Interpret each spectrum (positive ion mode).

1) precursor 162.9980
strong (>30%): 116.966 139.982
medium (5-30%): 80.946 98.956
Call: Likely inorganic or metal-containing ion. RT 2.9 min.

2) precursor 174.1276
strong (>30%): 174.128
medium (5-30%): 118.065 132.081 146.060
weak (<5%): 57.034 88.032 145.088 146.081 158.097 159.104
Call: [M+H]+ of C12H15N, probably 2,2,4-Trimethyl-1,2-dihydroquinoline, CC1=CC(C)(C)Nc2ccccc21. RT 2.9 min.
Possible structures for C12H15N [M+H]+ (probability): 2,2,4-Trimethyl-1,2-dihydroquinoline, CC1=CC(C)(C)Nc2ccccc21 76% | not listed 24%
Fragment ions: 118.065 C8H8N+ (loss of C4H8) | 132.081 C9H10N+ (loss of C3H6) | 145.088 C10H11N+• | 158.097 C11H12N+ (loss of CH4) | 159.104 C11H13N+• | 174.128 C12H16N+ precursor

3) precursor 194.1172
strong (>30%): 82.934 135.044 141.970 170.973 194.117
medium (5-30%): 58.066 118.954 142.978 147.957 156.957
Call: The ion is C11H16NO2+. A better scan would help confirm this. Much of the strong signal is not assigned to this ion. RT 2.9 min.

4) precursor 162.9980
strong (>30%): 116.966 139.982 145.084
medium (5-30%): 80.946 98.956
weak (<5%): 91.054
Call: Likely inorganic or metal-containing ion. RT 2.9 min.

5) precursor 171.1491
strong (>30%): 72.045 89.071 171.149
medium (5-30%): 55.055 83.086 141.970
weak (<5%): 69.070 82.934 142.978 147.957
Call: Ion C9H19N2O+, likely [M+H]+ of C9H18N2O; structure open. RT 3.0 min.
Possible structures for C9H18N2O [M+H]+ (probability): 3-Cyclohexyl-1,1-dimethylurea, CN(C)C(=O)NC1CCCCC1 28% | not listed 72%
Fragment ions: 55.055 C4H7+ (loss of C5H12N2O) | 72.045 C3H6NO+ (loss of C6H13N) | 83.086 C6H11+ (loss of C3H8N2O) | 89.071 C3H9N2O+ (loss of C6H10) | 171.149 C9H19N2O+ precursor

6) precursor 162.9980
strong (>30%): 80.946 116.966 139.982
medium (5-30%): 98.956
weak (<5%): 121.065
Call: Likely inorganic or metal-containing ion. RT 3.0 min.

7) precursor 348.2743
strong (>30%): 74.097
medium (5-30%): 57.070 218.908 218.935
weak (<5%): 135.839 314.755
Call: Best ion formula, uncertain: C18H38NO5+. A better scan would help confirm this. RT 3.2 min.
Fragment ions: 57.070 C4H9+ | 74.097 C4H12N+

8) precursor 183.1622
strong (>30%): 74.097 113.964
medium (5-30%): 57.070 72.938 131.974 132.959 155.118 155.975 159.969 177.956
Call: Small ions: 74.097 C4H12N+. RT 3.2 min.

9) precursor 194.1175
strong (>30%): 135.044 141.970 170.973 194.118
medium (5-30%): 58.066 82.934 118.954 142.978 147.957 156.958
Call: The ion is C11H16NO2+. A better scan would help confirm this. Much of the strong signal is not assigned to this ion. RT 3.2 min.

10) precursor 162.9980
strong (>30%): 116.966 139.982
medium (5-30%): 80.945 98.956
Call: Likely inorganic or metal-containing ion. RT 3.2 min.

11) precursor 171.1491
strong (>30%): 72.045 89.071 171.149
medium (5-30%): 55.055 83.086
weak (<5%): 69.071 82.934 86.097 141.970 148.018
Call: Ion C9H19N2O+, likely [M+H]+ of C9H18N2O; structure open. RT 3.3 min.
Possible structures for C9H18N2O [M+H]+ (probability): 3-Cyclohexyl-1,1-dimethylurea, CN(C)C(=O)NC1CCCCC1 28% | not listed 72%
Fragment ions: 55.055 C4H7+ (loss of C5H12N2O) | 72.045 C3H6NO+ (loss of C6H13N) | 83.086 C6H11+ (loss of C3H8N2O) | 86.097 C5H12N+ (loss of C4H7NO) | 89.071 C3H9N2O+ (loss of C6H10) | 171.149 C9H19N2O+ precursor

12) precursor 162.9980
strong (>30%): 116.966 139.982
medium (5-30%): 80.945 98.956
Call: Likely inorganic or metal-containing ion. RT 3.3 min.

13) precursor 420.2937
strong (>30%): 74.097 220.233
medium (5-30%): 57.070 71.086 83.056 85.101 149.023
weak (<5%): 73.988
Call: Small ions: 149.023 C8H5O3+, 85.101 C6H13+. RT 3.3 min.

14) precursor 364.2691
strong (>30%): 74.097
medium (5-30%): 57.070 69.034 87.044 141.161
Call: The ion is C18H38NO6+. RT 3.4 min.
Possible structures (probability): Sorbitan monolaurate, CCCCCCCCCCCC(=O)OCC(O)C1OCC(O)C1O as [M+NH4]+ 26% | 2-dodecoxy-4,5-dihydroxy-6-(hydroxymethyl)oxan-3-one, CCCCCCCCCCCCOC1OC(CO)C(O)C(O)C1=O as [M+NH4]+ 4% | CCCCN(CCCC)C(O)COC1C(O)C(CC)OC(OC)C1O as [M+H]+ 4% | not listed 66%
Fragment ions: 57.070 C4H9+ | 69.034 C4H5O+ | 74.097 C4H12N+ | 87.044 C4H7O2+

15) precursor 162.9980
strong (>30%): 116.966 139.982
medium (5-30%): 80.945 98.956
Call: Likely inorganic or metal-containing ion. RT 3.4 min.

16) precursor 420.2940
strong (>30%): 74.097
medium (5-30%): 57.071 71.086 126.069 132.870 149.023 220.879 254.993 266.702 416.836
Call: Small ions: 149.023 C8H5O3+, 71.086 C5H11+. RT 3.4 min.

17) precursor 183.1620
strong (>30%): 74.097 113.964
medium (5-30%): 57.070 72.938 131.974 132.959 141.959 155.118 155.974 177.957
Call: Small ions: 74.097 C4H12N+. RT 3.4 min.

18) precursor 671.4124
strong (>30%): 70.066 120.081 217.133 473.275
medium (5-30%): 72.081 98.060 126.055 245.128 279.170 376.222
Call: [M+H]+ of C35H54N6O7; a weak lead is CC(C)CC(NC(=O)C(Cc1ccccc1)NC(=O)C1CCCN1C(=O)C1CCCN1C(=O)C(NC(=O)C(N)C(C)C)C(C)C)C(=O)O or something close to it. RT 3.5 min.
Possible structures for C35H54N6O7 [M+H]+ (probability): CC(C)CC(NC(=O)C(Cc1ccccc1)NC(=O)C1CCCN1C(=O)C1CCCN1C(=O)C(NC(=O)C(N)C(C)C)C(C)C)C(=O)O 61% | CCC(C)C(NC(=O)C(Cc1ccccc1)NC(=O)C1CCCN1C(=O)C1CCCN1C(=O)C(NC(=O)C(N)C(C)C)C(C)C)C(=O)O (in silico) 4% | not listed 35%
Fragment ions: 70.066 C4H8N+ | 72.081 C4H10N+ | 98.060 C5H8NO+ | 120.081 C8H10N+ | 126.055 C6H8NO2+ | 217.133 C13H17N2O+ | 245.128 C14H17N2O2+ | 279.170 C15H23N2O3+ | 473.275 C25H37N4O5+ (loss of C10H18N2O2)

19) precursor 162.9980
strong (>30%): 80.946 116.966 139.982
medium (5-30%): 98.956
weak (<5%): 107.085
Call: Likely inorganic or metal-containing ion. RT 3.5 min.

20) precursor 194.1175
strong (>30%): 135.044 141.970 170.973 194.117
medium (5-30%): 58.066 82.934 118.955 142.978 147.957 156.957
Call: The ion is C11H16NO2+. A better scan would help confirm this. Much of the strong signal is not assigned to this ion. RT 3.5 min.

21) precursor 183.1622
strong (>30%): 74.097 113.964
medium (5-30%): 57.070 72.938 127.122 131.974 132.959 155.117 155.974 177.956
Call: Not annotated. RT 3.5 min.

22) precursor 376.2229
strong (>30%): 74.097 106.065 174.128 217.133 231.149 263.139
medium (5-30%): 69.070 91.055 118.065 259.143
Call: Best ion formula, uncertain: C20H30N3O4+. Class: Carboxylic acids and derivatives. RT 3.6 min.
Fragment ions: 69.070 C5H9+ | 74.097 C4H12N+ | 91.055 C7H7+ | 106.065 C7H8N+ | 118.065 C8H8N+ | 174.128 C12H16N+ | 217.133 C13H17N2O+ (loss of C7H13NO3) | 231.149 C14H19N2O+ (loss of C6H11NO3) | 263.139 C14H19N2O3+ (loss of C6H11NO)

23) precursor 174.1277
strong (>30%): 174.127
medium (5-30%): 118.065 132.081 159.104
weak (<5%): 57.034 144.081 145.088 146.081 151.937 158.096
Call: [M+H]+ of C12H15N, probably 2,2,4-Trimethyl-1,2-dihydroquinoline, CC1=CC(C)(C)Nc2ccccc21. RT 3.6 min.
Possible structures for C12H15N [M+H]+ (probability): 2,2,4-Trimethyl-1,2-dihydroquinoline, CC1=CC(C)(C)Nc2ccccc21 75% | not listed 25%
Fragment ions: 118.065 C8H8N+ (loss of C4H8) | 132.081 C9H10N+ (loss of C3H6) | 144.081 C10H10N+ (loss of C2H6) | 145.088 C10H11N+• | 158.096 C11H12N+ (loss of CH4) | 159.104 C11H13N+• | 174.127 C12H16N+ precursor

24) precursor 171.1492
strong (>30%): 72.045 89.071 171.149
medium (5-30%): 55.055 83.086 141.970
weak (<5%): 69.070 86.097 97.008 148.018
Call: Ion C9H19N2O+, likely [M+H]+ of C9H18N2O; structure open. RT 3.6 min.
Possible structures for C9H18N2O [M+H]+ (probability): 3-Cyclohexyl-1,1-dimethylurea, CN(C)C(=O)NC1CCCCC1 28% | not listed 72%
Fragment ions: 55.055 C4H7+ (loss of C5H12N2O) | 72.045 C3H6NO+ (loss of C6H13N) | 83.086 C6H11+ (loss of C3H8N2O) | 89.071 C3H9N2O+ (loss of C6H10) | 171.149 C9H19N2O+ precursor

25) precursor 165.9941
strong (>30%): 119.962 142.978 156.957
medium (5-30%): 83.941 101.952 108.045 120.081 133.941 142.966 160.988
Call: Likely inorganic or metal-containing ion. RT 3.6 min.

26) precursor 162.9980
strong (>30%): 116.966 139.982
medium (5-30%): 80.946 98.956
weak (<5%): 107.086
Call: Likely inorganic or metal-containing ion. RT 3.6 min.

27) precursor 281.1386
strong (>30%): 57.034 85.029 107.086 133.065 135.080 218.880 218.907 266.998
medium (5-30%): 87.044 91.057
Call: The ion is C15H21O5+. A better scan would help confirm this. RT 3.6 min.
Possible structures (probability): Cc1ccc(C2OC(CO)C(O)C(C(O)CO)O2)cc1C as [M+H-H2O]+ 7% | Cc1ccc(C2OCC3OCC(O)C(O)C3O2)cc1C as [M+H]+ (in silico) 3% | not listed 90%
Fragment ions: 57.034 C3H5O+ | 85.029 C4H5O2+ (loss of C11H16O3) | 87.044 C4H7O2+ (loss of C11H14O3) | 107.086 C8H11+ (loss of C7H10O5) | 133.065 C9H9O+ (loss of C6H12O4) | 135.080 C9H11O+ (loss of C6H10O4)

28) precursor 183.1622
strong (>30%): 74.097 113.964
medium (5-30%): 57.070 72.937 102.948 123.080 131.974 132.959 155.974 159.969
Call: No annotation. RT 3.6 min.

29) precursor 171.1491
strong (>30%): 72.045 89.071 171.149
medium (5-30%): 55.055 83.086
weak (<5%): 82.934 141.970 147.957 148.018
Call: Ion C9H19N2O+, likely [M+H]+ of C9H18N2O; structure open. RT 3.7 min.
Possible structures for C9H18N2O [M+H]+ (probability): 3-Cyclohexyl-1,1-dimethylurea, CN(C)C(=O)NC1CCCCC1 28% | not listed 72%
Fragment ions: 55.055 C4H7+ (loss of C5H12N2O) | 72.045 C3H6NO+ (loss of C6H13N) | 83.086 C6H11+ (loss of C3H8N2O) | 89.071 C3H9N2O+ (loss of C6H10) | 171.149 C9H19N2O+ precursor

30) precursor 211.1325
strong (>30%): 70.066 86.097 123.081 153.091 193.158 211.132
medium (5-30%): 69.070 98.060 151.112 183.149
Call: Neutral losses: C2H4O2 to 151.112. Small ions: 151.112 C10H15O+, 123.081 C8H11O+, 86.097 C5H12N+. RT 3.7 min.

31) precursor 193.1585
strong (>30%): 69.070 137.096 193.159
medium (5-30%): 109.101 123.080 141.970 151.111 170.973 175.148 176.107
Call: Ion C13H21O+, likely [M+H]+ of C13H20O; structure open. RT 3.7 min.
Possible structures for C13H20O [M+H]+ (probability): Ionone, CC(=O)C=CC1C(C)=CCCC1(C)C 42% | 3,5,5-trimethyl-6-(2-methylprop-1-enyl)cyclohex-3-en-1-one, CC(C)=CC1C(=O)CC(C)=CC1(C)C 4% | not listed 54%
Fragment ions: 69.070 C5H9+ (loss of C8H12O) | 109.101 C8H13+ (loss of C5H8O) | 123.080 C8H11O+ (loss of C5H10) | 137.096 C9H13O+ (loss of C4H8) | 151.111 C10H15O+ (loss of C3H6) | 175.148 C13H19+ (loss of H2O) | 193.159 C13H21O+ precursor

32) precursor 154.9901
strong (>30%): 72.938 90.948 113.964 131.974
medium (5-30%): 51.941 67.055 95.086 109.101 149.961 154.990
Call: Likely inorganic or metal-containing ion. RT 3.7 min.

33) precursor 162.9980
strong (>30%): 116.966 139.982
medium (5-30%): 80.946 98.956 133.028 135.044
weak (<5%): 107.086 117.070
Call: Likely inorganic or metal-containing ion. A better scan would help confirm this. RT 3.7 min.

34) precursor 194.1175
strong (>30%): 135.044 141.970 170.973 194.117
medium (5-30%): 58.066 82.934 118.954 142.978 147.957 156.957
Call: The ion is C11H16NO2+. A better scan would help confirm this. Much of the strong signal is not assigned to this ion. RT 3.7 min.

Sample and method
Sample origin: Bacillus subtilis
Acquired on: Q Exactive HF
Preparation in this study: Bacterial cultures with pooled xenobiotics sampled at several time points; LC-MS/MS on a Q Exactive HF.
Sample metadata: method: Q Exactive HF; time: time point 0
Project: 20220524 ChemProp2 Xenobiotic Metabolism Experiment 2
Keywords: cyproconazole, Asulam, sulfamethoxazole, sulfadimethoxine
